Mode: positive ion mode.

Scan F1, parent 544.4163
[121.0996,0.09] "C9H13+" / [133.0997,0.09] "C10H13+" / [137.0942,0.09] "C9H13O+" / [145.0987,0.07] "C11H13+" / [147.1149,0.09] "C11H15+" /
[151.1096,0.11] "C10H15O+" / [155.1048,0.08] "C9H15O2+" / [161.1302,0.07] "C12H17+" / [165.1251,0.15] "C11H17O+" / [175.1458,0.09] "C13H19+" /
[187.1312,0.07] "C10H19O3+" / [193.1196,0.09] "C12H17O2+" / [200.8738,0.07] / [201.1452,0.09] "C11H21O3+" / [232.7777,0.07] /
[257.8960,0.07] / [259.2024,0.10] "C18H27O+" / [274.0562,0.07] / [277.2131,1.00] "C18H29O2+" / [291.2290,0.29] "C19H31O2+" /
[295.2025,0.09] "C21H27O+" / [303.2273,0.07] / [309.2387,0.91] "C19H33O3+" / [313.2131,0.16] / [317.8623,0.07] /
[331.2230,0.45] / [345.2382,0.08] / [360.9391,0.07] / [363.2487,0.34] / [377.2645,0.15] /
[382.2154,0.07] / [395.2752,0.26] / [410.0939,0.07] / [457.8134,0.07] / [508.4639,0.12] /
[510.7116,0.07]
Interpretation: Likely formula C30H54O7 ([M+NH4]+, ion C30H58NO7+). Confidence 0.83. It comes off at 11.5 min.

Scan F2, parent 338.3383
[121.0997,0.08] "C9H13+" / [123.1150,0.04] "C9H15+" / [125.0944,0.04] "C8H13O+" / [125.1306,0.02] "C9H17+" / [128.1055,0.06] "C7H14NO+" /
[135.1152,0.13] "C10H15+" / [137.1305,0.03] "C10H17+" / [139.1100,0.05] "C9H15O+" / [142.1210,0.05] "C8H16NO+" / [149.1307,0.11] "C11H17+" /
[153.1252,0.04] "C10H17O+" / [156.1360,0.04] "C9H18NO+" / [163.1464,0.07] "C12H19+" / [167.1408,0.02] "C11H19O+" / [170.1516,0.04] "C10H20NO+" /
[177.1613,0.04] "C13H21+" / [181.1562,0.02] "C12H21O+" / [184.1671,0.03] "C11H22NO+" / [191.1772,0.02] / [198.1825,0.04] "C12H24NO+" /
[205.1924,0.03] / [212.1985,0.03] "C13H26NO+" / [219.2078,0.02] / [226.2137,0.03] "C14H28NO+" / [240.2287,0.02] "C15H30NO+ loss of C7H14" /
[247.2388,0.02] / [254.2438,0.02] / [261.2540,0.02] "C19H33+ loss of C3H11NO" / [265.2494,0.02] "C18H33O+ loss of C4H11N" / [268.2606,0.02] "C17H34NO+ loss of C5H10" /
[282.2749,0.03] "C18H36NO+ loss of C4H8" / [296.2906,0.02] "C19H38NO+ loss of C3H6" / [303.3009,0.26] "C22H39+ loss of H2O + NH3" / [321.2893,0.02] / [321.3112,0.32] "C22H41O+ loss of NH3" /
[338.3376,1.00] "C22H44NO+ (precursor)"
Interpretation: Tentatively the lipid FA 22:1 amide (C22H43NO, [M+H]+). Confidence 0.54. It comes off at 11.6 min.

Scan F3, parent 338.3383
[121.0998,0.10] "C9H13+" / [123.1153,0.06] "C9H15+" / [125.0945,0.06] "C8H13O+" / [125.1308,0.02] "C9H17+" / [128.1055,0.07] "C7H14NO+" /
[135.1152,0.16] "C10H15+" / [137.1303,0.02] "C10H17+" / [139.1100,0.06] "C9H15O+" / [142.1205,0.04] "C8H16NO+" / [149.1307,0.11] "C11H17+" /
[151.1460,0.02] "C11H19+" / [153.1252,0.03] "C10H17O+" / [156.1360,0.04] "C9H18NO+" / [163.1461,0.07] "C12H19+" / [167.1404,0.03] "C11H19O+" /
[170.1514,0.03] "C10H20NO+" / [177.1616,0.05] "C13H21+" / [181.1561,0.02] "C12H21O+" / [184.1667,0.03] "C11H22NO+" / [191.1769,0.03] /
[198.1827,0.03] "C12H24NO+" / [205.1922,0.03] / [212.1977,0.03] "C13H26NO+" / [223.2019,0.02] / [226.2135,0.02] "C14H28NO+" /
[233.2229,0.03] / [240.2285,0.02] "C15H30NO+ loss of C7H14" / [247.2388,0.03] / [254.2447,0.03] "C16H32NO+ loss of C6H12" / [268.2600,0.03] "C17H34NO+ loss of C5H10" /
[282.2753,0.02] "C18H36NO+ loss of C4H8" / [296.2905,0.02] "C19H38NO+ loss of C3H6" / [296.3268,0.02] "C20H42N+ loss of C2H2O" / [303.3009,0.26] "C22H39+ loss of H2O + NH3" / [321.3112,0.33] "C22H41O+ loss of NH3" /
[338.3376,1.00] "C22H44NO+ (precursor)"
Interpretation: Tentatively the lipid FA 22:1 amide (C22H43NO, [M+H]+). Confidence 0.54. It comes off at 11.7 min.

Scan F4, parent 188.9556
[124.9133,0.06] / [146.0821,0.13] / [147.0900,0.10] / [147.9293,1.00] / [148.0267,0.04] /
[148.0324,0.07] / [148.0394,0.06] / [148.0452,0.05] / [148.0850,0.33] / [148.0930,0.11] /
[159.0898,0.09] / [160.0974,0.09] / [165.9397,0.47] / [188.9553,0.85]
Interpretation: No confident formula. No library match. It comes off at 11.8 min.

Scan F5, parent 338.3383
[121.0996,0.07] "C9H13+" / [123.1154,0.04] "C9H15+" / [125.0943,0.03] "C8H13O+" / [128.1054,0.07] "C7H14NO+" / [135.1152,0.11] "C10H15+" /
[137.1303,0.02] "C10H17+" / [139.1099,0.04] "C9H15O+" / [142.1210,0.04] "C8H16NO+" / [149.1306,0.09] "C11H17+" / [151.1459,0.02] "C11H19+" /
[153.1253,0.03] "C10H17O+" / [156.1360,0.02] "C9H18NO+" / [163.1461,0.06] "C12H19+" / [167.1409,0.02] "C11H19O+" / [170.1516,0.03] "C10H20NO+" /
[177.1616,0.04] "C13H21+" / [179.1769,0.02] "C13H23+" / [181.1561,0.01] "C12H21O+" / [184.1671,0.03] "C11H22NO+" / [191.1767,0.03] /
[198.1822,0.02] "C12H24NO+" / [205.1922,0.01] / [209.1865,0.01] / [212.1980,0.03] "C13H26NO+" / [219.2077,0.01] /
[226.2135,0.03] "C14H28NO+" / [233.2229,0.02] / [240.2290,0.02] "C15H30NO+ loss of C7H14" / [247.2384,0.02] / [254.2435,0.02] /
[256.2603,0.20] "C16H34NO+ loss of C6H10" / [268.2595,0.02] "C17H34NO+ loss of C5H10" / [282.2758,0.02] "C18H36NO+ loss of C4H8" / [303.3013,0.20] "C22H39+ loss of H2O + NH3" / [321.3113,0.22] "C22H41O+ loss of NH3" /
[338.3375,1.00] "C22H44NO+ (precursor)"
Interpretation: Probably FA 22:1 amide, C22H43NO, as [M+H]+. Confidence 0.70. It comes off at 11.8 min.

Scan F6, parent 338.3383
[121.0997,0.09] "C9H13+" / [123.1149,0.04] "C9H15+" / [125.0943,0.04] "C8H13O+" / [128.1054,0.07] "C7H14NO+" / [135.1151,0.14] "C10H15+" /
[137.1306,0.03] "C10H17+" / [139.1099,0.04] "C9H15O+" / [142.1210,0.05] "C8H16NO+" / [149.1306,0.14] "C11H17+" / [153.1252,0.03] "C10H17O+" /
[156.1364,0.06] "C9H18NO+" / [163.1461,0.08] "C12H19+" / [167.1406,0.02] "C11H19O+" / [170.1513,0.03] "C10H20NO+" / [177.1613,0.04] "C13H21+" /
[181.1560,0.03] "C12H21O+" / [184.1669,0.03] "C11H22NO+" / [191.1768,0.03] / [195.1717,0.02] "C13H23O+" / [198.1823,0.03] "C12H24NO+" /
[205.1922,0.03] / [212.1976,0.04] "C13H26NO+" / [219.2077,0.02] / [226.2129,0.03] "C14H28NO+" / [240.2290,0.03] "C15H30NO+ loss of C7H14" /
[247.2384,0.02] / [254.2444,0.02] "C16H32NO+ loss of C6H12" / [256.2606,0.02] "C16H34NO+ loss of C6H10" / [261.2538,0.02] "C19H33+ loss of C3H11NO" / [268.2605,0.03] "C17H34NO+ loss of C5H10" /
[282.2754,0.02] "C18H36NO+ loss of C4H8" / [296.2908,0.02] "C19H38NO+ loss of C3H6" / [296.3275,0.02] "C20H42N+ loss of C2H2O" / [303.3009,0.29] "C22H39+ loss of H2O + NH3" / [321.3112,0.35] "C22H41O+ loss of NH3" /
[338.3376,1.00] "C22H44NO+ (precursor)"
Interpretation: Tentatively the lipid FA 22:1 amide (C22H43NO, [M+H]+). Confidence 0.54. It comes off at 11.9 min.

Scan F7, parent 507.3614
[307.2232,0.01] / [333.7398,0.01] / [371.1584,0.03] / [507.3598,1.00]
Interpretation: Tentative composition C28H52NaO6+. This ion alone may not settle the call. It comes off at 11.9 min.

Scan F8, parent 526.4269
[133.0843,0.47] / [177.1099,0.17] / [283.1709,0.06] "C12H27O7+" / [327.1973,1.00] "C14H31O8+" / [509.3984,0.06] "C27H57O8+ loss of NH3" /
[526.4254,0.14] "C27H60NO8+ (precursor)"
Interpretation: Likely formula C27H56O8 ([M+NH4]+, ion C27H60NO8+). Confidence 0.88. It comes off at 12.0 min.

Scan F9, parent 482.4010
[133.0844,0.37] / [177.1097,0.16] / [283.1717,1.00] "C12H27O7+" / [465.3725,0.08] "C25H53O7+ loss of NH3" / [482.3951,0.12] "C25H56NO7+ (precursor)"
Interpretation: Likely formula C25H52O7 ([M+NH4]+, ion C25H56NO7+). Confidence 0.86. It comes off at 12.0 min.
Chance of each structure for C25H52O7 [M+NH4]+: CCCCCCCCCCCCCOCCOCCOCCOCCOCCOCCO (24%) | CCCCCCCCCCCC(C)OCCOCCOCCOCCOCCOCCO (in silico) (8%) | not listed (68%)

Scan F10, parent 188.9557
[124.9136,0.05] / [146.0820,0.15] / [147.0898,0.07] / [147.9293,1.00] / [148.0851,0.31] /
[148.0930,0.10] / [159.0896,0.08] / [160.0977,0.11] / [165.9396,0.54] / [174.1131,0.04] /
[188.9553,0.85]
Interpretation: No confident formula. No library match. It comes off at 12.0 min.

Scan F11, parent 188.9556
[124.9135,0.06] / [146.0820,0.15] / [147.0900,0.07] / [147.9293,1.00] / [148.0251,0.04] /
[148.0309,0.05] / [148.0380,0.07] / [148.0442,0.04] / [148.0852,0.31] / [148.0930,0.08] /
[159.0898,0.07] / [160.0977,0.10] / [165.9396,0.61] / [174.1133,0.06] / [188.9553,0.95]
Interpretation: No confident formula. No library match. It comes off at 12.2 min.

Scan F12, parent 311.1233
[130.8866,0.05] / [138.1052,0.05] / [141.8372,0.06] / [142.9370,0.74] "C2H4ClOS2+" / [158.0869,0.05] /
[201.2561,0.09] / [203.8553,0.10] / [307.7706,0.10] / [311.1245,1.00] "C14H28ClOS2+ (precursor)"
Interpretation: Tentative composition C14H28ClOS2+. Confidence 0.58. It comes off at 12.2 min.

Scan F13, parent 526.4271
[133.0843,0.52] / [177.1101,0.20] / [239.1456,0.05] "C10H23O6+" / [270.2391,0.10] "C16H32NO2+" / [283.1714,0.08] "C12H27O7+" /
[327.1971,1.00] "C14H31O8+" / [485.3537,0.09] / [526.4254,0.20] "C27H60NO8+ (precursor)"
Interpretation: Likely formula C27H56O8 ([M+NH4]+, ion C27H60NO8+). Confidence 0.88. It comes off at 12.2 min.

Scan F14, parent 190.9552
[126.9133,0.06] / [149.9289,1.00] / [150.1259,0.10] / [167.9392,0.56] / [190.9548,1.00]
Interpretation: Likely inorganic or metal-containing ion. Confidence 0.80. It comes off at 12.3 min.

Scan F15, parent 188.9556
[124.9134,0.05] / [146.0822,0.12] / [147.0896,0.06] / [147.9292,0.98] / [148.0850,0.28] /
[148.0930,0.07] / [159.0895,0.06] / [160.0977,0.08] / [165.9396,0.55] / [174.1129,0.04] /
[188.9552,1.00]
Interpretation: No confident formula. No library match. It comes off at 12.3 min.

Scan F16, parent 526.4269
[133.0844,0.55] / [177.1098,0.22] / [239.1457,0.05] "C10H23O6+" / [283.1719,0.05] "C12H27O7+" / [327.1972,1.00] "C14H31O8+" /
[509.4008,0.05] / [526.4265,0.16] "C27H60NO8+ (precursor)"
Interpretation: Likely formula C27H56O8 ([M+NH4]+, ion C27H60NO8+). Class: Organooxygen compounds. Confidence 0.89. It comes off at 12.4 min.

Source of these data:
MS platform: Orbitrap Fusion
Preparation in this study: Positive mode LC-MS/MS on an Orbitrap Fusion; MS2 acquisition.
Method: positive mode, MS2, Orbitrap Fusion
Title: DOM Interlab-LCMS 2021 - lab20
Accession: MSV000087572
